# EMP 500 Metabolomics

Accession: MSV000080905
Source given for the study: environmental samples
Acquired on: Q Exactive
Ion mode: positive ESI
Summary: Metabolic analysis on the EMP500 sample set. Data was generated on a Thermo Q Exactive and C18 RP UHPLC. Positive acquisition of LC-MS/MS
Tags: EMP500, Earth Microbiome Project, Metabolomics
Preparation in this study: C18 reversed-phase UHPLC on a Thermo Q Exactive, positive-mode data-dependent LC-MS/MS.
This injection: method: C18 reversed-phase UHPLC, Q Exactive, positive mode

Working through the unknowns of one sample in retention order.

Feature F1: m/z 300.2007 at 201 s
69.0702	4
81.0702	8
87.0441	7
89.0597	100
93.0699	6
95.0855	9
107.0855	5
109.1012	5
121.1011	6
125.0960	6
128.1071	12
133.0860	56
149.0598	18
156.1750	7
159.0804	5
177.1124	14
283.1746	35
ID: Ion formula probably C12H30NO7+.
Structure candidates for C12H26O7 [M+NH4]+, most likely first: Hexaethylene glycol, OCCOCCOCCOCCOCCOCCO (0.26); something else (0.74)
Annotated peaks: 283.1746 C12H27O7+; 159.0804 C11H11O+; 156.1750 C10H22N+; 149.0598 C9H9O2+; 133.0860 C6H13O3+; 128.1071 C7H14NO+; 125.0960 C8H13O+; 121.1011 C9H13+; 109.1012 C8H13+; 107.0855 C8H11+; 95.0855 C7H11+; 93.0699 C7H9+; 89.0597 C4H9O2+; 87.0441 C4H7O2+; 81.0702 C6H9+; 69.0702 C5H9+

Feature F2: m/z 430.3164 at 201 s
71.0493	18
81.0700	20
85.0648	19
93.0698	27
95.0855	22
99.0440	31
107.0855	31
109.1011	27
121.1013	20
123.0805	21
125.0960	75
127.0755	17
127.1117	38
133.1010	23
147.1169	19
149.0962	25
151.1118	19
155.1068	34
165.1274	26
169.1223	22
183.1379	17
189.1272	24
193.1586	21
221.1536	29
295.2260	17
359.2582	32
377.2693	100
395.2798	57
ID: Ion C23H44NO6+, likely [M+NH4]+ of C23H40O6; structure open.
Annotated peaks: 395.2798 C23H39O5+; 377.2693 C23H37O4+; 359.2582 C23H35O3+; 295.2260 C18H31O3+; 221.1536 C14H21O2+; 193.1586 C13H21O+; 189.1272 C13H17O+; 183.1379 C11H19O2+; 169.1223 C10H17O2+; 165.1274 C11H17O+; 155.1068 C9H15O2+; 151.1118 C10H15O+; 149.0962 C10H13O+; 147.1169 C11H15+; 133.1010 C10H13+; 127.1117 C8H15O+; 127.0755 C7H11O2+; 125.0960 C8H13O+; 123.0805 C8H11O+; 121.1013 C9H13+; 109.1011 C8H13+; 107.0855 C8H11+; 99.0440 C5H7O2+; 95.0855 C7H11+; 93.0698 C7H9+; 85.0648 C5H9O+; 81.0700 C6H9+; 71.0493 C4H7O+

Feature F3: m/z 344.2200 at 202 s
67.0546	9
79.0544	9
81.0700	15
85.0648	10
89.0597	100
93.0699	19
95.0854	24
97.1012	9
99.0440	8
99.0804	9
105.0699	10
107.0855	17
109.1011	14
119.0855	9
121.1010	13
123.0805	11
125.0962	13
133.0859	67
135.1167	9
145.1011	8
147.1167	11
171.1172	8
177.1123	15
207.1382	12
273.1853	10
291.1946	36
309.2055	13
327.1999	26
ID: Ion formula probably C21H30NO3+. This scan alone may not settle the call.
Annotated peaks: 291.1946 C18H27O3+; 273.1853 C18H25O2+; 207.1382 C13H19O2+; 171.1172 C13H15+; 147.1167 C11H15+; 145.1011 C11H13+; 135.1167 C10H15+; 125.0962 C8H13O+; 123.0805 C8H11O+; 121.1010 C9H13+; 119.0855 C9H11+; 109.1011 C8H13+; 107.0855 C8H11+; 105.0699 C8H9+; 99.0804 C6H11O+; 99.0440 C5H7O2+; 97.1012 C7H13+; 95.0854 C7H11+; 93.0699 C7H9+; 85.0648 C5H9O+; 81.0700 C6H9+; 79.0544 C6H7+; 67.0546 C5H7+

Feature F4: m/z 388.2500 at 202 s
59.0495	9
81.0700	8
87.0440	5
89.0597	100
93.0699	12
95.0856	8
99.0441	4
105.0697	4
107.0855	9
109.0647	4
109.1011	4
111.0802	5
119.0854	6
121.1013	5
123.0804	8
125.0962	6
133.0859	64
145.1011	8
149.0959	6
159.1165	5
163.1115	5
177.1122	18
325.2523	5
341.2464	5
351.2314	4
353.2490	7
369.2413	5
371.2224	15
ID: Ion formula probably C23H34NO4+. This scan alone may not settle the call.
Annotated peaks: 371.2224 C23H31O4+; 163.1115 C11H15O+; 159.1165 C12H15+; 149.0959 C10H13O+; 145.1011 C11H13+; 125.0962 C8H13O+; 123.0804 C8H11O+; 121.1013 C9H13+; 119.0854 C9H11+; 111.0802 C7H11O+; 109.1011 C8H13+; 109.0647 C7H9O+; 107.0855 C8H11+; 105.0697 C8H9+; 99.0441 C5H7O2+; 95.0856 C7H11+; 93.0699 C7H9+; 87.0440 C4H7O2+; 81.0700 C6H9+; 59.0495 C3H7O+

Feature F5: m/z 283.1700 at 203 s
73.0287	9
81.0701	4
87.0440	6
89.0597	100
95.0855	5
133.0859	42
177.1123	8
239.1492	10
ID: Fragments with one fitting formula: 133.0859 C6H13O3+, 89.0597 C4H9O2+, 87.0440 C4H7O2+, 73.0287 C3H5O2+. Commonly read as 133.0859 (polyethylene glycol unit), 89.0597 (polyethylene glycol unit), though other structures fit.

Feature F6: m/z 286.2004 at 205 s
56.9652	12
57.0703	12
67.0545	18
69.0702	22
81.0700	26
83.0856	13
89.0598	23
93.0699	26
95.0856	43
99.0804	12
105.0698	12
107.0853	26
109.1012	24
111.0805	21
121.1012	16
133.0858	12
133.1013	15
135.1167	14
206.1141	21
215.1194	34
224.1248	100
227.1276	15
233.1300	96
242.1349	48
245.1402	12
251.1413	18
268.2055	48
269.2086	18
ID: Ion formula probably C15H28NO4+. This scan alone may not settle the call.
Annotated peaks: 227.1276 C12H19O4+; 135.1167 C10H15+; 133.1013 C10H13+; 121.1012 C9H13+; 111.0805 C7H11O+; 109.1012 C8H13+; 107.0853 C8H11+; 105.0698 C8H9+; 99.0804 C6H11O+; 95.0856 C7H11+; 93.0699 C7H9+; 83.0856 C6H11+; 81.0700 C6H9+; 69.0702 C5H9+; 67.0545 C5H7+; 57.0703 C4H9+

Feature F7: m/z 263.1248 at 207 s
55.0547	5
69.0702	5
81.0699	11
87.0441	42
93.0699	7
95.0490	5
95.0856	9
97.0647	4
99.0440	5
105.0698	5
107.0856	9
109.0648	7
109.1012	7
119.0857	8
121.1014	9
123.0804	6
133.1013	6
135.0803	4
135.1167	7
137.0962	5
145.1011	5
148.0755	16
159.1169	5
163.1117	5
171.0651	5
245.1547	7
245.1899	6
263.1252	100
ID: Ion C13H20NaO4+, likely [M+Na]+ of C13H20O4; structure open. This scan alone may not settle the call.
Annotated peaks: 263.1252 precursor; 171.0651 C8H11O4+; 163.1117 C11H15O+; 159.1169 C12H15+; 145.1011 C11H13+; 137.0962 C9H13O+; 135.1167 C10H15+; 135.0803 C9H11O+; 133.1013 C10H13+; 123.0804 C8H11O+; 121.1014 C9H13+; 119.0857 C9H11+; 109.1012 C8H13+; 109.0648 C7H9O+; 107.0856 C8H11+; 105.0698 C8H9+; 99.0440 C5H7O2+; 97.0647 C6H9O+; 95.0856 C7H11+; 95.0490 C6H7O+; 93.0699 C7H9+; 87.0441 C4H7O2+; 81.0699 C6H9+; 69.0702 C5H9+; 55.0547 C4H7+

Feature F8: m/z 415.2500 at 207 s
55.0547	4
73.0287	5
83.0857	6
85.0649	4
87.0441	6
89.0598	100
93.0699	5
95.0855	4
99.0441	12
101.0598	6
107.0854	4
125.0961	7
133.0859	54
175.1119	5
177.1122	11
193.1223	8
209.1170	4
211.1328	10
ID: Candidate ion formulas, none certain: C22H39O5S+, score 0.49. Fragments with one fitting formula: 133.0859 C6H13O3+, 125.0961 C8H13O+, 101.0598 C5H9O2+, 99.0441 C5H7O2+, 89.0598 C4H9O2+, 87.0441 C4H7O2+, 83.0857 C6H11+, 73.0287 C3H5O2+. Commonly read as 133.0859 (polyethylene glycol unit), 89.0598 (polyethylene glycol unit), though other structures fit.

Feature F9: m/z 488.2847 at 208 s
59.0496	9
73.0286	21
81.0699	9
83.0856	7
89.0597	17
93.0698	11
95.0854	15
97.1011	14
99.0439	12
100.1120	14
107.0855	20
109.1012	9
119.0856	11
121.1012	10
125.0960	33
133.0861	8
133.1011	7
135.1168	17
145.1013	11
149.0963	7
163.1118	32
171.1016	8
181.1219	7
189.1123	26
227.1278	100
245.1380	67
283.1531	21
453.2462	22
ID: Ion C24H42NO9+, likely [M+NH4]+ of C24H38O9; structure open. Another ion of the same compound would help confirm this.
Annotated peaks: 283.1531 C15H23O5+; 245.1380 C12H21O5+; 227.1278 C12H19O4+; 189.1123 C9H17O4+; 181.1219 C11H17O2+; 171.1016 C9H15O3+; 163.1118 C11H15O+; 149.0963 C10H13O+; 145.1013 C11H13+; 135.1168 C10H15+; 133.1011 C10H13+; 133.0861 C6H13O3+; 125.0960 C8H13O+; 121.1012 C9H13+; 119.0856 C9H11+; 109.1012 C8H13+; 107.0855 C8H11+; 99.0439 C5H7O2+; 97.1011 C7H13+; 95.0854 C7H11+; 93.0698 C7H9+; 89.0597 C4H9O2+; 83.0856 C6H11+; 81.0699 C6H9+; 73.0286 C3H5O2+; 59.0496 C3H7O+

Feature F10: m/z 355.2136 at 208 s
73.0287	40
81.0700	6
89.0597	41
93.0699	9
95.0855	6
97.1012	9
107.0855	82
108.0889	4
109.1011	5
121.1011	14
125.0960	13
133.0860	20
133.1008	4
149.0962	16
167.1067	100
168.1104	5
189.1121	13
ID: Ion formula probably C19H31O6+.
Annotated peaks: 189.1121 C9H17O4+; 167.1067 C10H15O2+; 149.0962 C10H13O+; 133.1008 C10H13+; 133.0860 C6H13O3+; 125.0960 C8H13O+; 121.1011 C9H13+; 109.1011 C8H13+; 107.0855 C8H11+; 97.1012 C7H13+; 95.0855 C7H11+; 93.0699 C7H9+; 89.0597 C4H9O2+; 81.0700 C6H9+; 73.0287 C3H5O2+

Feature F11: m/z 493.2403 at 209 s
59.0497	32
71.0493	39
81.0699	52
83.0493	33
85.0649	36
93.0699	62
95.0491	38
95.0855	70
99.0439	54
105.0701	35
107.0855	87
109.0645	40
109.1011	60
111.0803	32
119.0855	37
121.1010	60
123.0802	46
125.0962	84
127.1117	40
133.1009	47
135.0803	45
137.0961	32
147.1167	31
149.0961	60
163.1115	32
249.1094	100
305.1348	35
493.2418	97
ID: Ion C24H38NaO9+, likely [M+Na]+ of C24H38O9; structure open.
Annotated peaks: 493.2418 precursor; 305.1348 C15H22NaO5+; 249.1094 C12H18NaO4+; 163.1115 C11H15O+; 149.0961 C10H13O+; 147.1167 C11H15+; 137.0961 C9H13O+; 135.0803 C9H11O+; 133.1009 C10H13+; 127.1117 C8H15O+; 125.0962 C8H13O+; 123.0802 C8H11O+; 121.1010 C9H13+; 119.0855 C9H11+; 111.0803 C7H11O+; 109.1011 C8H13+; 109.0645 C7H9O+; 107.0855 C8H11+; 105.0701 C8H9+; 99.0439 C5H7O2+; 95.0855 C7H11+; 95.0491 C6H7O+; 93.0699 C7H9+; 85.0649 C5H9O+; 83.0493 C5H7O+; 81.0699 C6H9+; 71.0493 C4H7O+; 59.0497 C3H7O+

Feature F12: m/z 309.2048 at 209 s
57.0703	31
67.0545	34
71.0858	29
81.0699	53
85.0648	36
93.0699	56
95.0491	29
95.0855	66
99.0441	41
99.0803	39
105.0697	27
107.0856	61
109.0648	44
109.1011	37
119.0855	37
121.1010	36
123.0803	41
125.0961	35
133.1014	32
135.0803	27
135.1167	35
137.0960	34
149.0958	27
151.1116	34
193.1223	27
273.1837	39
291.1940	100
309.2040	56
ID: Neutral losses: H2O to 291.1940, 2 H2O to 273.1837. Fragments with one fitting formula: 151.1116 C10H15O+, 137.0960 C9H13O+, 135.1167 C10H15+, 135.0803 C9H11O+, 133.1014 C10H13+, 125.0961 C8H13O+, 123.0803 C8H11O+, 121.1010 C9H13+, 119.0855 C9H11+, 109.1011 C8H13+, 109.0648 C7H9O+, 107.0856 C8H11+, 105.0697 C8H9+, 99.0803 C6H11O+, 99.0441 C5H7O2+, 95.0855 C7H11+, 95.0491 C6H7O+, 93.0699 C7H9+, 85.0648 C5H9O+, 81.0699 C6H9+, 71.0858 C5H11+, 67.0545 C5H7+, 57.0703 C4H9+.

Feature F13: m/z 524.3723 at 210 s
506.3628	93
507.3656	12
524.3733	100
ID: Ion formula probably C26H55NO7P+. This scan alone may not settle the call.
Annotated peaks: 524.3733 precursor; 506.3628 C26H53NO6P+

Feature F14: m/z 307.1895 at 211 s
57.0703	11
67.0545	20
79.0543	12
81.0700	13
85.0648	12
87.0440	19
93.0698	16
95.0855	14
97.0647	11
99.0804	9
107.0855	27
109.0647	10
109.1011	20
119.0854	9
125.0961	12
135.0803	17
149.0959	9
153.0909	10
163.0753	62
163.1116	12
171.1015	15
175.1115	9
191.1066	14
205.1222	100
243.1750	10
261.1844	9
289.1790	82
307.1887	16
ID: Tentatively the lipid FA 18:5;O2 (C18H26O4, [M+H]+).
Annotated peaks: 307.1887 precursor; 289.1790 C18H25O3+; 261.1844 C17H25O2+; 243.1750 C17H23O+; 205.1222 C13H17O2+; 191.1066 C12H15O2+; 175.1115 C12H15O+; 171.1015 C9H15O3+; 163.1116 C11H15O+; 163.0753 C10H11O2+; 153.0909 C9H13O2+; 149.0959 C10H13O+; 135.0803 C9H11O+; 125.0961 C8H13O+; 119.0854 C9H11+; 109.1011 C8H13+; 109.0647 C7H9O+; 107.0855 C8H11+; 99.0804 C6H11O+; 97.0647 C6H9O+; 95.0855 C7H11+; 93.0698 C7H9+; 87.0440 C4H7O2+; 85.0648 C5H9O+; 81.0700 C6H9+; 79.0543 C6H7+; 67.0545 C5H7+; 57.0703 C4H9+

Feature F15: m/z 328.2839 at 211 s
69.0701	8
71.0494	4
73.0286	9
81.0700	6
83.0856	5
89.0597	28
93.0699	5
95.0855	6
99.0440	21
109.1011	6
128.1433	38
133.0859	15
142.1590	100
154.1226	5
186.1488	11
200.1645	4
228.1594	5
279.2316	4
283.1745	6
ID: Ion formula probably C19H38NO3+.
Annotated peaks: 279.2316 C18H31O2+; 228.1594 C12H22NO3+; 200.1645 C11H22NO2+; 186.1488 C10H20NO2+; 154.1226 C9H16NO+; 109.1011 C8H13+; 99.0440 C5H7O2+; 95.0855 C7H11+; 93.0699 C7H9+; 83.0856 C6H11+; 81.0700 C6H9+; 73.0286 C3H5O2+; 71.0494 C4H7O+; 69.0701 C5H9+
